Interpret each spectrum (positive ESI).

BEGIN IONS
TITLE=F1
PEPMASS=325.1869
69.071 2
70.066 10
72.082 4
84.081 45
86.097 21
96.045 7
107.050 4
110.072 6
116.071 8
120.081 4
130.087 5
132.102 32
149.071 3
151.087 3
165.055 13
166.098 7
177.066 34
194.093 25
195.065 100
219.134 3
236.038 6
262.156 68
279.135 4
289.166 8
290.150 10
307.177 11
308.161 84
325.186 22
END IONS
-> Ion C15H25N4O4+, likely [M+H]+ of C15H24N4O4; structure open. A better scan would help confirm this. Observed at 9.1 min.
Chance of each structure for C15H24N4O4 [M+H]+: CC(C)Cc1cc(C(=O)NC(CCCCN)C(=O)O)nc(=O)[nH]1 (in silico): 0.10; not listed: 0.90
Peaks: 325.186: C15H25N4O4+ precursor; 308.161: C15H22N3O4+; 307.177: C15H23N4O3+; 290.150: C15H20N3O3+; 289.166: C15H21N4O2+; 262.156: C14H20N3O2+; 195.065: C10H11O4+; 194.093: C9H12N3O2+; 177.066: C9H9N2O2+; 166.098: C8H12N3O+; 165.055: C9H9O3+; 132.102: C6H14NO2+; 130.087: C6H12NO2+; 120.081: C8H10N+; 116.071: C5H10NO2+; 110.072: C5H8N3+; 107.050: C7H7O+; 96.045: C5H6NO+; 86.097: C5H12N+; 84.081: C5H10N+; 72.082: C4H10N+; 70.066: C4H8N+

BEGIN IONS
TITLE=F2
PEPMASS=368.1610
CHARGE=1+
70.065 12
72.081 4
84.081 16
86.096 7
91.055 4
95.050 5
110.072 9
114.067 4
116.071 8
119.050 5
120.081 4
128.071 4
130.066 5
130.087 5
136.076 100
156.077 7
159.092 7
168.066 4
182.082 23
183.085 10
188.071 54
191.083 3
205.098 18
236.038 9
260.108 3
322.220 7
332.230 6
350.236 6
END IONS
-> [M+H]+ of C20H21N3O4; a weak lead is YW dipeptide, NC(Cc1ccc(O)cc1)C(=O)NC(Cc1c[nH]c2ccccc12)C(=O)O or something close to it. Class: Carboxylic acids and derivatives. Observed at 9.2 min.
Chance of each structure for C20H21N3O4 [M+H]+: YW dipeptide, NC(Cc1ccc(O)cc1)C(=O)NC(Cc1c[nH]c2ccccc12)C(=O)O: 0.60; not listed: 0.40
Peaks: 205.098: C11H13N2O2+; 188.071: C11H10NO2+; 182.082: C9H12NO3+; 168.066: C8H10NO3+; 159.092: C10H11N2+; 156.077: C6H10N3O2+; 136.076: C8H10NO+; 130.087: C6H12NO2+; 130.066: C9H8N+; 120.081: C8H10N+; 119.050: C8H7O+; 116.071: C5H10NO2+; 110.072: C5H8N3+; 95.050: C6H7O+; 86.096: C5H12N+; 84.081: C5H10N+; 72.081: C4H10N+; 70.065: C4H8N+

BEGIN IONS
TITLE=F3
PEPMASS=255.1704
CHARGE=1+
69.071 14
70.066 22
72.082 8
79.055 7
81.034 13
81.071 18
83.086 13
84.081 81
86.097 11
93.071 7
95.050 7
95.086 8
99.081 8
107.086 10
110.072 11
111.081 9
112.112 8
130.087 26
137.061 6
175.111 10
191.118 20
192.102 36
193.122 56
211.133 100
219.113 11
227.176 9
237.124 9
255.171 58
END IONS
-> Ion formula probably C13H23N2O3+. A better scan would help confirm this. Observed at 9.2 min.
Peaks: 255.171: C13H23N2O3+ precursor; 227.176: C12H23N2O2+; 211.133: C12H19O3+; 193.122: C12H17O2+; 192.102: C11H14NO2+; 191.118: C11H15N2O+; 137.061: C8H9O2+; 130.087: C6H12NO2+; 112.112: C7H14N+; 111.081: C7H11O+; 107.086: C8H11+; 99.081: C6H11O+; 95.086: C7H11+; 95.050: C6H7O+; 93.071: C7H9+; 86.097: C5H12N+; 84.081: C5H10N+; 83.086: C6H11+; 81.071: C6H9+; 81.034: C5H5O+; 79.055: C6H7+; 72.082: C4H10N+; 70.066: C4H8N+; 69.071: C5H9+

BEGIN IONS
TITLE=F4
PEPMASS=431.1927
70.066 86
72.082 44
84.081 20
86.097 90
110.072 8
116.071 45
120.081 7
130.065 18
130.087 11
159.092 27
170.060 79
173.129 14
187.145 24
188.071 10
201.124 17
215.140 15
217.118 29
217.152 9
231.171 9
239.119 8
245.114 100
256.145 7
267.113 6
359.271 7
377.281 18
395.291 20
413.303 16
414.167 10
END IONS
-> [M+H]+ of C21H26N4O6; a weak lead is NC(Cc1c[nH]c2ccccc12)C(=O)N1CCCC1C(=O)NC(CCC(=O)O)C(=O)O or something close to it. Observed at 9.2 min.
Chance of each structure for C21H26N4O6 [M+H]+: NC(Cc1c[nH]c2ccccc12)C(=O)N1CCCC1C(=O)NC(CCC(=O)O)C(=O)O: 0.36; NC(Cc1c[nH]c2ccccc12)C(=O)NC(CCC(=O)O)C(=O)N1CCCC1C(=O)O: 0.04; not listed: 0.60
Peaks: 414.167: C21H24N3O6+; 267.113: C16H15N2O2+; 256.145: C15H18N3O+; 245.114: C10H17N2O5+; 239.119: C15H15N2O+; 217.118: C9H17N2O4+; 215.140: C10H19N2O3+; 201.124: C9H17N2O3+; 188.071: C11H10NO2+; 187.145: C9H19N2O2+; 173.129: C8H17N2O2+; 170.060: C11H8NO+; 159.092: C10H11N2+; 130.087: C6H12NO2+; 130.065: C9H8N+; 120.081: C8H10N+; 116.071: C5H10NO2+; 110.072: C5H8N3+; 86.097: C5H12N+; 84.081: C5H10N+; 72.082: C4H10N+; 70.066: C4H8N+

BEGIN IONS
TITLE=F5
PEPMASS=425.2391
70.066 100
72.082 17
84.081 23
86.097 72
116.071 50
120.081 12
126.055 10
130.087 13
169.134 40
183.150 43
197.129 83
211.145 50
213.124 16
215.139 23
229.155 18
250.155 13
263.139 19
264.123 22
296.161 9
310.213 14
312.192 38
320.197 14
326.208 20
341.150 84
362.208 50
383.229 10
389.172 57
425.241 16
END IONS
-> Ion formula probably C20H33N4O6+. A better scan would help confirm this. Observed at 9.1 min.
Peaks: 425.241: C20H33N4O6+ precursor; 383.229: C18H31N4O5+; 362.208: C19H28N3O4+; 326.208: C16H28N3O4+; 320.197: C17H26N3O3+; 312.192: C15H26N3O4+; 310.213: C16H28N3O3+; 296.161: C14H22N3O4+; 264.123: C14H18NO4+; 263.139: C14H19N2O3+; 250.155: C13H20N3O2+; 229.155: C11H21N2O3+; 215.139: C10H19N2O3+; 213.124: C10H17N2O3+; 211.145: C11H19N2O2+; 197.129: C10H17N2O2+; 183.150: C10H19N2O+; 169.134: C9H17N2O+; 130.087: C6H12NO2+; 126.055: C6H8NO2+; 120.081: C8H10N+; 116.071: C5H10NO2+; 86.097: C5H12N+; 84.081: C5H10N+; 72.082: C4H10N+; 70.066: C4H8N+

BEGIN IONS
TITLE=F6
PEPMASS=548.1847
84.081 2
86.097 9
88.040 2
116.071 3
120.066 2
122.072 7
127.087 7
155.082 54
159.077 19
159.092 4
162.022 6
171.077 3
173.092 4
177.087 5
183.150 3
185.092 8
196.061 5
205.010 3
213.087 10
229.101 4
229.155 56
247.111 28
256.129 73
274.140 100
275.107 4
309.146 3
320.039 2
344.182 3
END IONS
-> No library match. No confident formula. Small ions: 159.077 C6H11N2O3+, 86.097 C5H12N+. Observed at 9.2 min.

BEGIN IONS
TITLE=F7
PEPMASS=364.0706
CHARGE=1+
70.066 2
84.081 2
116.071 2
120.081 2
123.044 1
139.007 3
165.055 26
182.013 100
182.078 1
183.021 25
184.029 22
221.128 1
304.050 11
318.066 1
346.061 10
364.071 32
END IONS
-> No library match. Tentative formulas, best first: C13H18NO9S+ 0.44; C16H15ClN3O5+ 0.11. Mass differences fit C2H4O2 to 304.050. Observed at 9.1 min.

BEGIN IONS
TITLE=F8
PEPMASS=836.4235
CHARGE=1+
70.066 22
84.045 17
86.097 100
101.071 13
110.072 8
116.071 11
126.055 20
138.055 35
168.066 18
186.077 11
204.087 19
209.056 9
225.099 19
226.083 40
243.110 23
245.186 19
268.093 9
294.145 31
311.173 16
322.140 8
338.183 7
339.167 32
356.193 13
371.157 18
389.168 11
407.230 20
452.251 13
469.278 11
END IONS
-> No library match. No confident formula. Small ions: 116.071 C5H10NO2+, 101.071 C4H9N2O+, 86.097 C5H12N+, 84.045 C4H6NO+, 70.066 C4H8N+. Observed at 9.1 min.

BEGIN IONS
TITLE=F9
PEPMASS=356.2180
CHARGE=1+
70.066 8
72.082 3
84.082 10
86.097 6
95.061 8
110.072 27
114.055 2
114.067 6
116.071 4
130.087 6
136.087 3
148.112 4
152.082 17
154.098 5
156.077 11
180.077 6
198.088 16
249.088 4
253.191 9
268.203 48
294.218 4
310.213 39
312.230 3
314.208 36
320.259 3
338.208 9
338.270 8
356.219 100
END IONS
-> Tentatively N(alpha)-acetyl-N(tele)-(1,4-dihydroxynonan-3-yl)-histidine, CCCCCC(O)C(CCO)n1cnc(CC(NC(C)=O)C(=O)O)c1 (C17H29N3O5, [M+H]+). Class: Carboxylic acids and derivatives. Observed at 9.2 min.
Chance of each structure for C17H29N3O5 [M+H]+: N(alpha)-acetyl-N(tele)-(1,4-dihydroxynonan-3-yl)-histidine, CCCCCC(O)C(CCO)n1cnc(CC(NC(C)=O)C(=O)O)c1: 0.56; not listed: 0.44
Peaks: 356.219: C17H30N3O5+ precursor; 338.208: C17H28N3O4+; 314.208: C15H28N3O4+; 312.230: C16H30N3O3+; 310.213: C16H28N3O3+; 294.218: C16H28N3O2+; 268.203: C14H26N3O2+; 253.191: C14H25N2O2+; 198.088: C8H12N3O3+; 180.077: C8H10N3O2+; 156.077: C6H10N3O2+; 154.098: C7H12N3O+; 152.082: C7H10N3O+; 148.112: C10H14N+; 136.087: C7H10N3+; 130.087: C6H12NO2+; 116.071: C5H10NO2+; 114.067: C4H8N3O+; 114.055: C5H8NO2+; 110.072: C5H8N3+; 95.061: C5H7N2+; 86.097: C5H12N+; 84.082: C5H10N+; 72.082: C4H10N+; 70.066: C4H8N+

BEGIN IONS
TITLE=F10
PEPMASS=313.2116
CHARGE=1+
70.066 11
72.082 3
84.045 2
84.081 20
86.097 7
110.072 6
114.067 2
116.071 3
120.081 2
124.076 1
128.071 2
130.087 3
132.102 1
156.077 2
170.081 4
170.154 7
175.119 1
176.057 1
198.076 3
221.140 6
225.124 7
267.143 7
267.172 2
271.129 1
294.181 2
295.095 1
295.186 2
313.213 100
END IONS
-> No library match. Tentative formulas, best first: C16H29N2O4+ 0.10. Small ions: 120.081 C8H10N+, 116.071 C5H10NO2+, 86.097 C5H12N+, 84.081 C5H10N+, 84.045 C4H6NO+, 72.082 C4H10N+, 70.066 C4H8N+. Observed at 9.1 min.

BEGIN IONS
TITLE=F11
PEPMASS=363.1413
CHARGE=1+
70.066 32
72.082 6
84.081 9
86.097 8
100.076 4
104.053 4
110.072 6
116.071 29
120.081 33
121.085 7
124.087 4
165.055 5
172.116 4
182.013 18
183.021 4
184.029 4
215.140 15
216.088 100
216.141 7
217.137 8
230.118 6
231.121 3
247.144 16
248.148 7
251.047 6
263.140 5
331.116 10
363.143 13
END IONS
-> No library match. No confident formula. Small ions: 120.081 C8H10N+, 116.071 C5H10NO2+, 86.097 C5H12N+, 84.081 C5H10N+, 72.082 C4H10N+, 70.066 C4H8N+. Observed at 9.2 min.

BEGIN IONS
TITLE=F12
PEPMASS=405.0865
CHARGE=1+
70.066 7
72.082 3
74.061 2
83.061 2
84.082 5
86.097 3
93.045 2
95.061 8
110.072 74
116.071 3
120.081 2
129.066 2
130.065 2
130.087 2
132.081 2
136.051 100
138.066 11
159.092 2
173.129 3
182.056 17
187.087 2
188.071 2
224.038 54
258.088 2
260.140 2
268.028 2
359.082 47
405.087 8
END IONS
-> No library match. Tentative formulas, best first: C17H17N4O6S+ 0.32. Mass differences fit CH2O2 to 359.082. Small ions: 138.066 C6H8N3O+, 95.061 C5H7N2+, 84.082 C5H10N+, 70.066 C4H8N+. Observed at 9.2 min.

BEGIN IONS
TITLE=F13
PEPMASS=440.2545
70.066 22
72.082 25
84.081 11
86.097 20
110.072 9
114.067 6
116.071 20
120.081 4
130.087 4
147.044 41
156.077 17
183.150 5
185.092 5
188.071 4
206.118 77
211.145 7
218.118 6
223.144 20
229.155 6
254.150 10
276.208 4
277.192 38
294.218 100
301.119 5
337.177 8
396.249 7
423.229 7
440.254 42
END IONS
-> Ion C25H34N3O4+, likely [M+H]+ of C25H33N3O4; structure open. A better scan would help confirm this. Observed at 9.1 min.
Peaks: 440.254: C25H34N3O4+ precursor; 423.229: C25H31N2O4+; 301.119: C16H17N2O4+; 294.218: C16H28N3O2+; 277.192: C16H25N2O2+; 254.150: C12H20N3O3+; 229.155: C11H21N2O3+; 223.144: C12H19N2O2+; 218.118: C13H16NO2+; 211.145: C11H19N2O2+; 206.118: C12H16NO2+; 185.092: C8H13N2O3+; 183.150: C10H19N2O+; 156.077: C6H10N3O2+; 147.044: C9H7O2+; 120.081: C8H10N+; 116.071: C5H10NO2+; 114.067: C4H8N3O+; 110.072: C5H8N3+; 86.097: C5H12N+; 84.081: C5H10N+; 72.082: C4H10N+; 70.066: C4H8N+

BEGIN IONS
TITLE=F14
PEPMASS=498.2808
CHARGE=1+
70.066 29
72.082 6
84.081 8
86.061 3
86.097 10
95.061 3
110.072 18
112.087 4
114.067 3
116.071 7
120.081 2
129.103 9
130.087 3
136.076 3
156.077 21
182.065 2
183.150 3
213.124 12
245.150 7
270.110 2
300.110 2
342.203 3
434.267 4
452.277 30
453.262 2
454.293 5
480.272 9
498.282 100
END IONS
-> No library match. Tentative formulas, best first: C24H40N3O8+ 0.57. The first would be C24H39N3O8 as [M+H]+. If C24H40N3O8+: assigned ions: 480.272 C24H38N3O7+, 454.293 C23H40N3O6+, 453.262 C23H37N2O7+, 452.277 C23H38N3O6+, 434.267 C23H36N3O5+, 342.203 C16H28N3O5+, 300.110 C13H18NO7+, 270.110 C11H16N3O5+, 245.150 C11H21N2O4+, 213.124 C10H17N2O3+, 183.150 C10H19N2O+, 156.077 C6H10N3O2+, 136.076 C8H10NO+, 130.087 C6H12NO2+, 129.103 C6H13N2O+, 120.081 C8H10N+, 116.071 C5H10NO2+, 114.067 C4H8N3O+, 112.087 C5H10N3+, 110.072 C5H8N3+, 95.061 C5H7N2+, 86.097 C5H12N+, 86.061 C4H8NO+, 84.081 C5H10N+, 72.082 C4H10N+, 70.066 C4H8N+. Mass differences fit H2O to 480.272, CO2 to 454.293, CH2O2 to 452.277, CH2O2 + H2O to 434.267. Observed at 9.1 min.

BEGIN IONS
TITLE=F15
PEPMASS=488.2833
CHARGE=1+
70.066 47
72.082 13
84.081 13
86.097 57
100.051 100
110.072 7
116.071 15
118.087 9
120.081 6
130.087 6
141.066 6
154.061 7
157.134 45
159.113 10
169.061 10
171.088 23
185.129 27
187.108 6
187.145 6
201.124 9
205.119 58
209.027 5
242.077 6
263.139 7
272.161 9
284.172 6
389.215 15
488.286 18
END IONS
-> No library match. No confident formula. Small ions: 171.088 C6H11N4O2+, 169.061 C7H9N2O3+, 154.061 C6H8N3O2+, 141.066 C6H9N2O2+, 120.081 C8H10N+, 118.087 C5H12NO2+, 116.071 C5H10NO2+, 86.097 C5H12N+, 84.081 C5H10N+, 72.082 C4H10N+, 70.066 C4H8N+. Observed at 9.2 min.

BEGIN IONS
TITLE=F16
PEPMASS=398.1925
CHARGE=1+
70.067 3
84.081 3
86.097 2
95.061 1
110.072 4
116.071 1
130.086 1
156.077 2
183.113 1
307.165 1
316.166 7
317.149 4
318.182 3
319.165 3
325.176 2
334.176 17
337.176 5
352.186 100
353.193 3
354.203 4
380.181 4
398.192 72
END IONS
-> Ion formula probably C18H28N3O7+. Observed at 9.2 min.
Peaks: 398.192: C18H28N3O7+ precursor; 352.186: C17H26N3O5+; 337.176: C17H25N2O5+; 334.176: C17H24N3O4+; 316.166: C17H22N3O3+

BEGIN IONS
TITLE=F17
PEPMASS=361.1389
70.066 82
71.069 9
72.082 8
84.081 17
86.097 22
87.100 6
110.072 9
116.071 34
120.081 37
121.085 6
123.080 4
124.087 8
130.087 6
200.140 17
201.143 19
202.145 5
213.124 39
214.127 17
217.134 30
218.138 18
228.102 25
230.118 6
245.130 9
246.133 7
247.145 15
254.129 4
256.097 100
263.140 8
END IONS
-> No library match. No confident formula. Small ions: 120.081 C8H10N+, 116.071 C5H10NO2+, 86.097 C5H12N+, 84.081 C5H10N+, 72.082 C4H10N+, 70.066 C4H8N+. Observed at 9.1 min.

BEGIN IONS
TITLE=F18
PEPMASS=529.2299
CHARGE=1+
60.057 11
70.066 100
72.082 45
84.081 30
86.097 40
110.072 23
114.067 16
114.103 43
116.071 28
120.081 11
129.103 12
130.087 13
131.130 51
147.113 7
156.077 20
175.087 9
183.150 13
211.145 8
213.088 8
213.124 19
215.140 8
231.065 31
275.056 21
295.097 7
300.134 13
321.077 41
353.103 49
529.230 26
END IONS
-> Ion formula probably C26H33N4O8+. Observed at 9.2 min.
Peaks: 529.230: C26H33N4O8+ precursor; 353.103: C20H17O6+; 321.077: C19H13O5+; 300.134: C16H18N3O3+; 295.097: C18H15O4+; 231.065: C13H11O4+; 215.140: C10H19N2O3+; 213.124: C10H17N2O3+; 213.088: C9H13N2O4+; 211.145: C11H19N2O2+; 183.150: C10H19N2O+; 175.087: C10H11N2O+; 156.077: C6H10N3O2+; 147.113: C6H15N2O2+; 131.130: C5H15N4+; 130.087: C6H12NO2+; 129.103: C6H13N2O+; 120.081: C8H10N+; 116.071: C5H10NO2+; 114.103: C5H12N3+; 114.067: C4H8N3O+; 110.072: C5H8N3+; 86.097: C5H12N+; 84.081: C5H10N+; 72.082: C4H10N+; 70.066: C4H8N+

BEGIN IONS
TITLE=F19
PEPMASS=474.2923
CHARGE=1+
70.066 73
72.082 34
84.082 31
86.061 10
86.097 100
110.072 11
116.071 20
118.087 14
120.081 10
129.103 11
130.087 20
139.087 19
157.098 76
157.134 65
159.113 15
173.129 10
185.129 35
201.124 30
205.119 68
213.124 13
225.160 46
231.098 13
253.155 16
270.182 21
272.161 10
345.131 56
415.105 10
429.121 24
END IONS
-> Ion C21H40N5O7+, likely [M+H]+ of C21H39N5O7; structure open. Observed at 9.2 min.
Peaks: 272.161: C12H22N3O4+; 270.182: C13H24N3O3+; 253.155: C13H21N2O3+; 231.098: C9H15N2O5+; 225.160: C12H21N2O2+; 213.124: C10H17N2O3+; 205.119: C8H17N2O4+; 201.124: C9H17N2O3+; 185.129: C9H17N2O2+; 173.129: C8H17N2O2+; 159.113: C7H15N2O2+; 157.134: C8H17N2O+; 157.098: C7H13N2O2+; 139.087: C7H11N2O+; 130.087: C6H12NO2+; 129.103: C6H13N2O+; 120.081: C8H10N+; 118.087: C5H12NO2+; 116.071: C5H10NO2+; 110.072: C5H8N3+; 86.097: C5H12N+; 86.061: C4H8NO+; 84.082: C5H10N+; 72.082: C4H10N+; 70.066: C4H8N+

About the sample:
Source: Mus musculus
Mass spectrometer: Q-Exactive
Preparation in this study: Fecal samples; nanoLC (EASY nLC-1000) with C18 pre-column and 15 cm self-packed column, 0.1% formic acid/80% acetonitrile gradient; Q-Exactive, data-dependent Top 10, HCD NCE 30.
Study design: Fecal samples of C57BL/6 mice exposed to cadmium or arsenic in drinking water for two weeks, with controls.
Sample: strain: C57BL/6; method: nanoLC Q-Exactive positive DDA; time: 2 weeks exposure; material: feces; medium: drinking water
Project: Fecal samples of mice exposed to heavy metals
